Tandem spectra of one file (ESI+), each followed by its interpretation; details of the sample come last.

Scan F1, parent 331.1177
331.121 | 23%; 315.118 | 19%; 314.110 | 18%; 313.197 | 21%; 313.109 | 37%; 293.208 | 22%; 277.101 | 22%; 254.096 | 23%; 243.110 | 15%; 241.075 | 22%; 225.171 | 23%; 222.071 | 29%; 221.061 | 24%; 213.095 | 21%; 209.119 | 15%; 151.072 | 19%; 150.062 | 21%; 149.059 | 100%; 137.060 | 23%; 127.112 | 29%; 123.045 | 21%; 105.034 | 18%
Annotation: Tentative composition C18H19O6+. Some main peaks are unassigned, so the spectrum may be mixed. RT 214 s.

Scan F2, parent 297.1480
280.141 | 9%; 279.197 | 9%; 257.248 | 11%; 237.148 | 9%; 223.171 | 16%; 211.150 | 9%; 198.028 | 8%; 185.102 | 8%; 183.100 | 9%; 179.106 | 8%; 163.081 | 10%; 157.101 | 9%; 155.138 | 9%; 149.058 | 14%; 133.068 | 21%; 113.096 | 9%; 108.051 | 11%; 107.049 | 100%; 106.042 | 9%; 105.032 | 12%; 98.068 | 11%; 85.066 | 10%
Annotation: Tentative composition C19H21O3+. RT 272 s.

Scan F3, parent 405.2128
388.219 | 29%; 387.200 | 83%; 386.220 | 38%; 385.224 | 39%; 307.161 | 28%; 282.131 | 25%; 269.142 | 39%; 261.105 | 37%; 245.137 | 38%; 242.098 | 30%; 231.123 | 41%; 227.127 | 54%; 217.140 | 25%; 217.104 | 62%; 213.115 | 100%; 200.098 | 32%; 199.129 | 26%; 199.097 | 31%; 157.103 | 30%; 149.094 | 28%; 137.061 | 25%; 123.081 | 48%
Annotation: Composition C19H33O9+; not identified further. This scan alone may not settle the call. Some main peaks are unassigned, so the spectrum may be mixed. RT 240 s.

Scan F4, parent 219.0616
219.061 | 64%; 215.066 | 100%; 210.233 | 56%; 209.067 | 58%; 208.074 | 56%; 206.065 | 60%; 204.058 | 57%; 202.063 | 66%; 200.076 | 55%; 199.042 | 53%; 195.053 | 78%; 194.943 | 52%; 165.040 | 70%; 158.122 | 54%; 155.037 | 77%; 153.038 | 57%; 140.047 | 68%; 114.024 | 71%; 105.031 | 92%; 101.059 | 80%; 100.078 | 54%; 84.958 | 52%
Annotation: Composition C10H12NaO4+; not identified further. This ion alone may not settle the call. Some main peaks are unassigned, so the spectrum may be mixed. RT 138 s.

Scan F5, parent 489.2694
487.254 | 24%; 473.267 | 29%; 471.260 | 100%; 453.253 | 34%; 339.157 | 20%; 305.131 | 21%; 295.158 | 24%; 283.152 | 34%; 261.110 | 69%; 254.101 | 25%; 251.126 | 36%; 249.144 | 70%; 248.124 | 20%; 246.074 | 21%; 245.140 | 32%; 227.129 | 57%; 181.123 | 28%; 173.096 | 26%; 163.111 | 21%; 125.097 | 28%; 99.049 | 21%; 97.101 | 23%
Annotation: Losses from the precursor: H2O to 471.260. Low-mass fragments fit 97.101 C7H13+. Ranked ion formulas (unconfirmed): C25H37N4O6+ (87% of fragment height). RT 273 s.

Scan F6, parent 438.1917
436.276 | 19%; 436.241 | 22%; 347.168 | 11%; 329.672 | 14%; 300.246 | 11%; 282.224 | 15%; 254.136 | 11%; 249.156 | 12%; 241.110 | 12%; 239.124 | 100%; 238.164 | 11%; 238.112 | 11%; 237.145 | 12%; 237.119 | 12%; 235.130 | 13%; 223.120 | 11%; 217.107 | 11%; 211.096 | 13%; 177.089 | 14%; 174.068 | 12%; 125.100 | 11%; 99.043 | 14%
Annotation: Unknown. RT 239 s.

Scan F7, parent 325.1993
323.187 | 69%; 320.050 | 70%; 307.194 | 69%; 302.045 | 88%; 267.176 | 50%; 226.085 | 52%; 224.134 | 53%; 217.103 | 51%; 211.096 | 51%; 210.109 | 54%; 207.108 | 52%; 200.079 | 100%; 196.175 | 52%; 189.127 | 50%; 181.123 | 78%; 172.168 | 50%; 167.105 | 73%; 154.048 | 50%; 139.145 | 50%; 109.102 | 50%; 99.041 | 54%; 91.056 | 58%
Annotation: Tentative composition C18H29O5+. This scan alone may not settle the call. Some main peaks are unassigned, so the spectrum may be mixed. RT 238 s.

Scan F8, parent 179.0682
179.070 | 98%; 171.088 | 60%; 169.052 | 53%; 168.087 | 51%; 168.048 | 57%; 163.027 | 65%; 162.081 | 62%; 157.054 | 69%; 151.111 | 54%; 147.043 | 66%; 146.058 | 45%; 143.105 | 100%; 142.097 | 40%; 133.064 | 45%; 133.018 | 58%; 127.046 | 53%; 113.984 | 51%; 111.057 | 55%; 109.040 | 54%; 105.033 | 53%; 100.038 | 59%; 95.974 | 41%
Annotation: Losses from the precursor: CH4O to 147.043, CH2O2 to 133.064. Low-mass fragments fit 111.057 C5H7N2O+. RT 78 s.

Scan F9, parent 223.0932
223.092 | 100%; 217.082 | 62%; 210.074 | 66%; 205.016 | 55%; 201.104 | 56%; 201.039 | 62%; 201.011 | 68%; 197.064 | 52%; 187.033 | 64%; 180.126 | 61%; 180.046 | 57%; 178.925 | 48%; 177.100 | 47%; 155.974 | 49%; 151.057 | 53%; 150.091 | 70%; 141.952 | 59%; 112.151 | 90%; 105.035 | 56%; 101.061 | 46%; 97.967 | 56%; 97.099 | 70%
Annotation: Tentative composition C10H16NaO4+. This ion alone may not settle the call. Some main peaks are unassigned, so the spectrum may be mixed. RT 71 s.

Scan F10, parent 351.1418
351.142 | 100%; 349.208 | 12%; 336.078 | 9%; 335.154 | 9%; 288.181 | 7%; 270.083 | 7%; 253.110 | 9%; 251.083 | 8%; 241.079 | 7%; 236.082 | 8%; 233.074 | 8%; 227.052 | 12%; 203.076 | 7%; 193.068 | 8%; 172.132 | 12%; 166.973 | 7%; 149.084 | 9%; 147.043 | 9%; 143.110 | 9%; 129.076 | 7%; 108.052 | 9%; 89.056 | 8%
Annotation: Composition C16H24NaO7+; not identified further. This ion alone may not settle the call. RT 158 s.

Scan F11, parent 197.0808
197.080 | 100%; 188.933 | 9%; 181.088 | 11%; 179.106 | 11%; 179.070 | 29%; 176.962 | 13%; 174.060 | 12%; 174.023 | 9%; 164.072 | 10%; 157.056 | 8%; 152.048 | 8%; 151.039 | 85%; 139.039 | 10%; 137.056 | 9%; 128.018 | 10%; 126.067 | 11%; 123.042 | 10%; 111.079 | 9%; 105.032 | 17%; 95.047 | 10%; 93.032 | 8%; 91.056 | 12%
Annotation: Likely formula C10H12O4 ([M+H]+, ion C10H13O4+). Confidence 0.73. RT 132 s.
Peaks: 197.080 = C10H13O4+ precursor | 179.070 = C10H11O3+ (loss of H2O) | 151.039 = C8H7O3+ (loss of C2H6O) | 139.039 = C7H7O3+ (loss of C3H6O) | 111.079 = C7H11O+ (loss of C3H2O3) | 105.032 = C7H5O+ (loss of C3H8O3) | 93.032 = C6H5O+ (loss of C4H8O3)

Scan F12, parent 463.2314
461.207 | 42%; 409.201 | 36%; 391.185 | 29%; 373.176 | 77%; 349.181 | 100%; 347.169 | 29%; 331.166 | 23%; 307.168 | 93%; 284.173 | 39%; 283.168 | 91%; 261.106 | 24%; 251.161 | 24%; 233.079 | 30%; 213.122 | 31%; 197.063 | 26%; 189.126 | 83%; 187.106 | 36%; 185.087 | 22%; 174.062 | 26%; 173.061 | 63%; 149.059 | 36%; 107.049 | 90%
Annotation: Losses from the precursor: 3 H2O to 409.201, C6H12O6 to 283.168. RT 221 s.

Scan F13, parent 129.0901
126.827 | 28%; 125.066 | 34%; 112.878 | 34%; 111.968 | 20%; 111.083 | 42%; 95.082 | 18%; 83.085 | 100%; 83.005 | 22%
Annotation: Tentative composition C7H13O2+. RT 134 s.

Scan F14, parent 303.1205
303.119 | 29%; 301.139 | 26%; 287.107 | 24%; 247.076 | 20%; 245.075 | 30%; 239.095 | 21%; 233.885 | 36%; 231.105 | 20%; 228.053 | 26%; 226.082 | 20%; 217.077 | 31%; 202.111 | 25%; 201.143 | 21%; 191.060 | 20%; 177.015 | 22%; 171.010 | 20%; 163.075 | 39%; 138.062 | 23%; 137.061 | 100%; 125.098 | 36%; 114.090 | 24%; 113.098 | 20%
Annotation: Low-mass fragments fit 125.098 C8H13O+. RT 81 s.

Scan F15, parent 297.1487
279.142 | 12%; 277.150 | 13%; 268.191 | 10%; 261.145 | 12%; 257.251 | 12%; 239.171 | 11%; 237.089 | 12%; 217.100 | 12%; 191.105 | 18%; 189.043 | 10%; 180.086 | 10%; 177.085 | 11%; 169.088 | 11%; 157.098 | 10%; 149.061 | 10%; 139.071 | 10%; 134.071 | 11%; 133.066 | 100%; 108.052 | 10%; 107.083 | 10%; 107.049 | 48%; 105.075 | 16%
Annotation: Tentative composition C19H21O3+. Confidence 0.81. RT 197 s.
Peaks: 237.089 = C16H13O2+ (loss of C3H8O) | 217.100 = C17H13+ (loss of C2H8O3) | 191.105 = C12H15O2+ (loss of C7H6O) | 149.061 = C9H9O2+ (loss of C10H12O) | 133.066 = C9H9O+ (loss of C10H12O2) | 107.049 = C7H7O+ (loss of C12H14O2)

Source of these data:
Source: Homo sapiens
Mass spectrometer: maXis (Bruker Daltonics maXis series)
Preparation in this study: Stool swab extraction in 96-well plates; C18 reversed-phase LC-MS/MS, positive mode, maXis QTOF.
Material: human stool
Project: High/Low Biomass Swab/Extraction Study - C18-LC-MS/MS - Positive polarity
